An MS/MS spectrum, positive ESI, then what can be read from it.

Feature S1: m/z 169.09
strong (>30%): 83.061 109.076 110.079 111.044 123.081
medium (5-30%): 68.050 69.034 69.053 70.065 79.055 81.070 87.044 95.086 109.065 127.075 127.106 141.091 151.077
No annotation. RT 4.6 min.

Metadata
Organism or sample type: Homo sapiens
Instrument: Q Exactive
This injection: method: pHILIC, Q Exactive, positive mode MS/MS; clinical group: resistant hypertension patients; extract: chloroform/methanol/water (1:3:1); smoking: Smoker; material: urine
Dataset: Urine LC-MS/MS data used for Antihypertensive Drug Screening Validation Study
